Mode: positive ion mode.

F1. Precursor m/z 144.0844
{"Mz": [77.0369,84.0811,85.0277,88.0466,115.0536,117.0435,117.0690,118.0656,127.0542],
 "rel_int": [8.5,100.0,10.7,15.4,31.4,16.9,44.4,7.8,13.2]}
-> Fragments with one fitting formula: 84.0811 C5H10N+. No formula scored well. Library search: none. Retention time: 21.3 min.

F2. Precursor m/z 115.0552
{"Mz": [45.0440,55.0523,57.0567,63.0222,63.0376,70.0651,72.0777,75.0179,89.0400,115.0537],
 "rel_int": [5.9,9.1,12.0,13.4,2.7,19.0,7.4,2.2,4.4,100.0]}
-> Fragments with one fitting formula: 63.0222 C5H3+. No formula scored well. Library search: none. Retention time: 21.1 min.

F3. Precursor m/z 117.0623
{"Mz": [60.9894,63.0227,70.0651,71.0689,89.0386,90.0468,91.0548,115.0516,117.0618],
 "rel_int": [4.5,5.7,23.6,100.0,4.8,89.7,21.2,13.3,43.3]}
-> Fragments with one fitting formula: 70.0651 C4H8N+. No formula scored well. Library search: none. Retention time: 21.2 min.

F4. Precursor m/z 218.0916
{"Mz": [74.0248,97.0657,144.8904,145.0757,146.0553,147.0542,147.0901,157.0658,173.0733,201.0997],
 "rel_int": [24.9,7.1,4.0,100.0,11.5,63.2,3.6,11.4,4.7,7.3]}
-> C11H12N3O2+; most likely C11H11N3O2 as [M+H]+. No structure assigned. Retention time: 21.2 min.
Annotated peaks: 97.0657 = C6H9O+; 145.0757 = C9H9N2+; 147.0542 = C8H7N2O+

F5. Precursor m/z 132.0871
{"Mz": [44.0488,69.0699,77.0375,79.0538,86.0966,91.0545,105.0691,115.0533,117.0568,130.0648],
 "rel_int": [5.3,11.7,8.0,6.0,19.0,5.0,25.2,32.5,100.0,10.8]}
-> No formula scored well. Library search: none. Retention time: 21.1 min.

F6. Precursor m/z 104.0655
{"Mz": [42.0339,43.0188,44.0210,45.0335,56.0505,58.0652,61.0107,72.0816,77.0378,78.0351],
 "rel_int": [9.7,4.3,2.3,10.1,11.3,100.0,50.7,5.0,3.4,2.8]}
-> No formula scored well. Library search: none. Retention time: 21.1 min.

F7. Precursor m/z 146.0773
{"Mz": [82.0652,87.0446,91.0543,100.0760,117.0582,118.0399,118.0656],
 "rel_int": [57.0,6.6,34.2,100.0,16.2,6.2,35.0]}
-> No formula scored well. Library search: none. Retention time: 21.4 min.

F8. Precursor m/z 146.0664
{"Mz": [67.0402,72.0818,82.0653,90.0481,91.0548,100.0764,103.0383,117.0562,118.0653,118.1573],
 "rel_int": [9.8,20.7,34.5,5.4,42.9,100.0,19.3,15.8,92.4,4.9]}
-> Fragments with one fitting formula: 103.0383 C4H7O3+, 72.0818 C4H10N+. No formula scored well. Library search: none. Retention time: 21.4 min.

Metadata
Organism or sample type: Homo sapiens
Mass spectrometer: 6545 Q-TOF LC/MS
Study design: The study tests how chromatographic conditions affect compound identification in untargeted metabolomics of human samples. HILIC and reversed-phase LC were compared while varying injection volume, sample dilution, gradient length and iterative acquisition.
This injection: dose: 10 uL injection; gradient duration: 120 min
Dataset: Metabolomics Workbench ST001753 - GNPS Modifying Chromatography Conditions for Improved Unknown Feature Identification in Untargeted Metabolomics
Keywords: GNPS
